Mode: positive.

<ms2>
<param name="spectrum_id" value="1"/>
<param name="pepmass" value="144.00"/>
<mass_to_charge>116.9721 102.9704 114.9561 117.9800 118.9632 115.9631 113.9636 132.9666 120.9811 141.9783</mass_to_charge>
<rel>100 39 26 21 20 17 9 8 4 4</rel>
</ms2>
Reads as inorganic or metal-containing ion. Retention time: 0.6 min.

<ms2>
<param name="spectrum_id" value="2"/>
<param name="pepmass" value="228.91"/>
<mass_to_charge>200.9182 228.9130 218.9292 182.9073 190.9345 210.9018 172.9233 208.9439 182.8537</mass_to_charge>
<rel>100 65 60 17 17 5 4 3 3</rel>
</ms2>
Reads as inorganic or metal-containing ion. Retention time: 0.6 min.

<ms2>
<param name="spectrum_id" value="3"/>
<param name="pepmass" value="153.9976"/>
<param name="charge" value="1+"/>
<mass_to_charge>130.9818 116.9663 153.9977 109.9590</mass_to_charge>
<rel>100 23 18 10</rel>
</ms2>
Reads as inorganic or metal-containing ion. Retention time: 0.7 min.

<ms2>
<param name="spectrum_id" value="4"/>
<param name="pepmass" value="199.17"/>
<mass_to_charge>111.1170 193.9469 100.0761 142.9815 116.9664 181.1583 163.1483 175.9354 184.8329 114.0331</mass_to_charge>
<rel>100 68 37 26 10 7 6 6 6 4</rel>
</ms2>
Small ions: 111.1170 C8H15+. Formula: undetermined. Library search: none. Retention time: 0.7 min.

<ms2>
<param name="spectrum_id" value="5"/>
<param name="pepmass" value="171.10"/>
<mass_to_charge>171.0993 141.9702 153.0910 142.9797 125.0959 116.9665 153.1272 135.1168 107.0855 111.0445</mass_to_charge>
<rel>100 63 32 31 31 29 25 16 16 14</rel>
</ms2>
Small ions: 125.0959 C8H13O+, 111.0445 C6H7O2+, 107.0855 C8H11+. Formula: undetermined. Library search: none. Retention time: 0.7 min.

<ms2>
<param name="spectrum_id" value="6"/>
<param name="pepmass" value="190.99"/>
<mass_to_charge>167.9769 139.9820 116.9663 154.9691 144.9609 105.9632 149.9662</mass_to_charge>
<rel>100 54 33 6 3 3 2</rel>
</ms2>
Reads as inorganic or metal-containing ion. Retention time: 0.7 min.

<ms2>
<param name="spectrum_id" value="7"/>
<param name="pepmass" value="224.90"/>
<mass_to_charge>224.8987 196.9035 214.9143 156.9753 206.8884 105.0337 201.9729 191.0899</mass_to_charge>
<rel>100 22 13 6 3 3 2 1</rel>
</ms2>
Reads as inorganic or metal-containing ion. Retention time: 0.7 min.

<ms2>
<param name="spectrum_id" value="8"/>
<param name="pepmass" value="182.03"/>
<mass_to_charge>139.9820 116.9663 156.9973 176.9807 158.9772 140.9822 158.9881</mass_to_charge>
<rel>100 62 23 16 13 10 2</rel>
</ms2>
Reads as inorganic or metal-containing ion. Retention time: 0.7 min.

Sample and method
MS platform: qExactive
Run details: method: C18 reversed phase, positive mode, QExactive, data-dependent MS/MS; run type: blank
Data set: Fermentation Festival Samples GNPS
